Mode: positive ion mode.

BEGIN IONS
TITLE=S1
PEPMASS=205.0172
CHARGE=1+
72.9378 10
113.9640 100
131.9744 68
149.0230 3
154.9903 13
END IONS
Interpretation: Likely inorganic or metal-containing ion. Confidence 0.80. It comes off at 410 s.

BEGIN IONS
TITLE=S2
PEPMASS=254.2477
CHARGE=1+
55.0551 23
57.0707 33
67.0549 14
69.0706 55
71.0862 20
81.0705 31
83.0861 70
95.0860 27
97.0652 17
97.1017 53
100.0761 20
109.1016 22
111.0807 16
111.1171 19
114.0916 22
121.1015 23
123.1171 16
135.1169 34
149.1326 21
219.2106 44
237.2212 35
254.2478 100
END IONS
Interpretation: Losses from the precursor: NH3 to 237.2212, H2O + NH3 to 219.2106. Fragments: 83.0861 C6H11+, 69.0706 C5H9+. Ion C16H32NO+, likely [M+H]+ of C16H31NO; structure open. Likely class: Fatty Acyls. Confidence 0.75. It comes off at 422 s.

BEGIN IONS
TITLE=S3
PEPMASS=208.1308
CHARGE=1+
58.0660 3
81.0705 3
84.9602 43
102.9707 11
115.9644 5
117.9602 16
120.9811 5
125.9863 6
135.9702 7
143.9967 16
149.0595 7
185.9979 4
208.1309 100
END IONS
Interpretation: Composition C10H19NNaO2+; not identified further. This ion alone may not settle the call. It comes off at 417 s.

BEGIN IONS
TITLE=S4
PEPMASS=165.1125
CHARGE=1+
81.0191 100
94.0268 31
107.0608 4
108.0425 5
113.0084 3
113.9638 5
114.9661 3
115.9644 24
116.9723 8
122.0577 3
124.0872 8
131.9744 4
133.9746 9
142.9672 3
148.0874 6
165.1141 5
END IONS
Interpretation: Main product ions: 148.0874 C8H10N3+, 124.0872 C6H10N3+, 107.0608 C6H7N2+. Ion C8H13N4+, likely [M+H]+ of C8H12N4; structure open. Confidence 0.79. It comes off at 420 s.

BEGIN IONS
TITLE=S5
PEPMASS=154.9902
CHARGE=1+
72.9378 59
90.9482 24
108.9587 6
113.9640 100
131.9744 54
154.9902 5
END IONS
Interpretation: Likely inorganic or metal-containing ion. Confidence 0.80. It comes off at 405 s.

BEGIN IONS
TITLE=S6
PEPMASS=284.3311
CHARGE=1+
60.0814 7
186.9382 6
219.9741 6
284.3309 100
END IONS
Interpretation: Composition C19H42N+; not identified further. It comes off at 430 s.

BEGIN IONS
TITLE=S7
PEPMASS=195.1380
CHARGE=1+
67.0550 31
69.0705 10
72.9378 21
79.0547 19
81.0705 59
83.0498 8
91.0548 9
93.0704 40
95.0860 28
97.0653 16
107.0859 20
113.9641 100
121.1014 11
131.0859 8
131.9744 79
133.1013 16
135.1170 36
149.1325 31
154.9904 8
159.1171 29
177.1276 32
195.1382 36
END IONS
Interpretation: Losses from the precursor: H2O to 177.1276, 2 H2O to 159.1171, CH2O2 to 149.1325, C2H4O2 to 135.1170. Ion C12H19O2+, likely [M+H]+ of C12H18O2; structure open. Likely class: Lactones. Confidence 0.94. It comes off at 414 s.

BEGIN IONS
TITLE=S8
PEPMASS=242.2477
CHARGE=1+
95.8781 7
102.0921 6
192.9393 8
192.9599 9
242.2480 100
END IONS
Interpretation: Composition C15H32NO+; not identified further. A better scan would help confirm this. It comes off at 427 s.

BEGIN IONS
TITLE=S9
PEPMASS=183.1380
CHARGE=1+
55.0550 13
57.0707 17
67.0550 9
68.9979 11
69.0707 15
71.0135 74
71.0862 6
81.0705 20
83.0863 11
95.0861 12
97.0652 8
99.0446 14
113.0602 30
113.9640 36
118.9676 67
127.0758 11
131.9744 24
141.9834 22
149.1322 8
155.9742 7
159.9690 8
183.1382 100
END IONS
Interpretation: Losses from the precursor: C4H8 to 127.0758. Fragments: 113.0602 C6H9O2+, 99.0446 C5H7O2+, 81.0705 C6H9+, 71.0135 C3H3O2+, 69.0707 C5H9+, 57.0707 C4H9+. Ion C11H19O2+, likely [M+H]+ of C11H18O2; structure open. Confidence 0.87. It comes off at 412 s.
Candidates for C11H18O2 [M+H]+, with the chance of each: 2-hexyl-2,3-dihydropyran-4-one, CCCCCCC1CC(=O)C=CO1, p=18% | 4-hexyl-3-hydroxycyclopent-2-en-1-one, CCCCCCC1CC(=O)C=C1O, p=4% | 3-methyl-2-pentyl-2,3-dihydropyran-4-one, CCCCCC1OC=CC(=O)C1C, p=4% | 2-methyl-2-pentyl-3H-pyran-4-one, CCCCCC1(C)CC(=O)C=CO1, p=4% | other, p=70%

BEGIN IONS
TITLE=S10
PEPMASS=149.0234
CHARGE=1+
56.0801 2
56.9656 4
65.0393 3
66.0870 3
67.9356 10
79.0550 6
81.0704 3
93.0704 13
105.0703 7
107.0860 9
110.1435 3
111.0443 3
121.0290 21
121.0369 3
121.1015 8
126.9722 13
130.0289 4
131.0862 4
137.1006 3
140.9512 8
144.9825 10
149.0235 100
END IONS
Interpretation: Losses from the precursor: CO to 121.0290. Assigned ions: 121.0290 C7H5O2+, 65.0393 C5H5+. Ion formula probably C8H5O3+. It comes off at 426 s.

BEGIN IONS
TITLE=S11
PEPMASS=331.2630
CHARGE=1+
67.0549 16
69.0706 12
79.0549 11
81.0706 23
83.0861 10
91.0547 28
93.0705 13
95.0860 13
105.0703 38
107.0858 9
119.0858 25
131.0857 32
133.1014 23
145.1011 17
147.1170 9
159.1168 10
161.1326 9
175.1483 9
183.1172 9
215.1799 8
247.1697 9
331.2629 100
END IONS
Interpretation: Fragment formulas: 131.0857 C10H11+, 105.0703 C8H9+. Ion C22H35O2+, likely [M+H]+ of C22H34O2; structure open. Likely class: Fatty Acyls. Confidence 0.79. It comes off at 423 s.

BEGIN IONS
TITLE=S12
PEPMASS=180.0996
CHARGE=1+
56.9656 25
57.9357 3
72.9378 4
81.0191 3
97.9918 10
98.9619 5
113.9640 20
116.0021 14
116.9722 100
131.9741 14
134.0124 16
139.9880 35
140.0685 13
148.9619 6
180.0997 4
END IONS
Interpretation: Ion formula probably C8H15NNaO2+. This ion alone may not settle the call. Some main peaks are unassigned, so the spectrum may be mixed. It comes off at 426 s.

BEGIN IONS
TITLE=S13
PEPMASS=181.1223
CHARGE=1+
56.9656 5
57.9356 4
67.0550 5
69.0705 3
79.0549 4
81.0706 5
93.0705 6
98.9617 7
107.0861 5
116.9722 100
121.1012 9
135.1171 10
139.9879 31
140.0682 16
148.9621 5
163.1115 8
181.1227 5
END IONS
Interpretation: Assigned ions: 163.1115 C11H15O+, 135.1171 C10H15+, 121.1012 C9H13+. Composition C11H17O2+; not identified further. Some main peaks are unassigned, so the spectrum may be mixed. It comes off at 417 s.

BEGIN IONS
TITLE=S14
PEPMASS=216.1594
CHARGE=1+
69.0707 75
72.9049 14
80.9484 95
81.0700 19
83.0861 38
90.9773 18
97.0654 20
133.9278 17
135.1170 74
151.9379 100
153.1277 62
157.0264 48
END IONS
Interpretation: Fragment formulas: 135.1170 C10H15+, 69.0707 C5H9+. Composition C11H22NO3+; not identified further. Some main peaks are unassigned, so the spectrum may be mixed. It comes off at 423 s.

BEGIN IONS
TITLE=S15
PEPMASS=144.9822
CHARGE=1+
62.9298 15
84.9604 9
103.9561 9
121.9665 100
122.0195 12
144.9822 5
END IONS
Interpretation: Likely inorganic or metal-containing ion. Confidence 0.80. It comes off at 429 s.

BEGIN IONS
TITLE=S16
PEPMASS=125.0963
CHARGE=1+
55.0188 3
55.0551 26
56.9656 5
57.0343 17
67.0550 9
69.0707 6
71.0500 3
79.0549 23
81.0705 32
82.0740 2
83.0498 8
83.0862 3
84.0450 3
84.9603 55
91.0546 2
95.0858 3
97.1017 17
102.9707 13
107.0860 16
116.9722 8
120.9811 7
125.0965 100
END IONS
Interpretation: Losses from the precursor: H2O to 107.0860, CO to 97.1017, C2H6O to 79.0549, C5H8 to 57.0343. Main product ions: 81.0705 C6H9+, 79.0549 C6H7+, 55.0551 C4H7+. Ion C8H13O+, likely [M+H]+ of C8H12O; structure open. Confidence 0.77. It comes off at 421 s.

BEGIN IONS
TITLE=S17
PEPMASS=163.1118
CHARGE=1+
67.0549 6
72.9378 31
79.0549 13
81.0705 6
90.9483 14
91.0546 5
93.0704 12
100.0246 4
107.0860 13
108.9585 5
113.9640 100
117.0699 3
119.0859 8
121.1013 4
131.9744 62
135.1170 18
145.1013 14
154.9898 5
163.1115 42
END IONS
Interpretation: Losses from the precursor: H2O to 145.1013, CO to 135.1170. Peaks explained: 145.1013 C11H13+, 135.1170 C10H15+, 107.0860 C8H11+. Ion formula probably C11H15O+. Some main peaks are unassigned, so the spectrum may be mixed. It comes off at 416 s.

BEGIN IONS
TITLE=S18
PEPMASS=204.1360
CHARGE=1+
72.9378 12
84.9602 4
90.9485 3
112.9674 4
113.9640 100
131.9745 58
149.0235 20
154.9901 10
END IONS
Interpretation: Composition C11H19NNaO+; not identified further. This ion alone may not settle the call. Some main peaks are unassigned, so the spectrum may be mixed. It comes off at 402 s.

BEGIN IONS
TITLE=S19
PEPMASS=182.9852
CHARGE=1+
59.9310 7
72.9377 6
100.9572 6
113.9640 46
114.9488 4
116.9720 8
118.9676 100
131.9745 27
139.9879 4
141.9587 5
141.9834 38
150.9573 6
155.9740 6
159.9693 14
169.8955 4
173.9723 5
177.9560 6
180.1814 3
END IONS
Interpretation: Likely inorganic or metal-containing ion. Confidence 0.80. It comes off at 430 s.

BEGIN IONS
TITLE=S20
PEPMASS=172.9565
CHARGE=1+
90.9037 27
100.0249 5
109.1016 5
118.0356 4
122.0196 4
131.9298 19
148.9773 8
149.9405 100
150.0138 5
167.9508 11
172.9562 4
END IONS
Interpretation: Likely inorganic or metal-containing ion. Confidence 0.80. It comes off at 431 s.

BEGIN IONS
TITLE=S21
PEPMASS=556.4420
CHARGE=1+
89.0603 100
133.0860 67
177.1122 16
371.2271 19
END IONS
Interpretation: Fragments: 133.0860 C6H13O3+, 89.0603 C4H9O2+. Likely Octaethylene glycol monododecyl ether, CCCCCCCCCCCCOCCOCCOCCOCCOCCOCCOCCOCCO or a close isomer (C28H58O9, [M+NH4]+). Likely class: Organooxygen compounds. Confidence 0.75. It comes off at 418 s.
Candidates for C28H58O9 [M+NH4]+, with the chance of each: Octaethylene glycol monododecyl ether, CCCCCCCCCCCCOCCOCCOCCOCCOCCOCCOCCOCCO, p=75% | other, p=25%

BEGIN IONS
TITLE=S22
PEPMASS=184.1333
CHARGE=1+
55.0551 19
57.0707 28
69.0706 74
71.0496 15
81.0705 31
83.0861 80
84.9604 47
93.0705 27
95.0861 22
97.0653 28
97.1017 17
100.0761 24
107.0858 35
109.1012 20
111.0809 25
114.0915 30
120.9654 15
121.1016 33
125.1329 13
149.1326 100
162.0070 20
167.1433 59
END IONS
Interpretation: Losses from the precursor: C2H5NO2 to 109.1012, C3H9NO2 to 93.0705. Fragments: 107.0858 C8H11+, 83.0861 C6H11+, 69.0706 C5H9+. Composition C10H18NO2+; not identified further. Confidence 0.97. It comes off at 419 s.

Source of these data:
Source: Rattus norvegicus
Instrument: Q Exactive
Preparation in this study: Feces extracted in 50% methanol with bead homogenization, lyophilized, resuspended in 50% MeOH with sulfadimethoxine. Plasma extracted in 80% methanol. Vanquish UHPLC, Kinetex C18 column, Q Exactive, positive mode.
Latitude and longitude as deposited: 42.06 N, 87.67 W
Sleep: sleep deprivation
Extract: methanol-water methanol-water (4:1)
Material: blood plasma
Strain: Sprague Dawley
Time: time point 4
Method: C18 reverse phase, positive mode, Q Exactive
Treatment: control diet
Title: ONR Primary - Stool and Plasma
Accession: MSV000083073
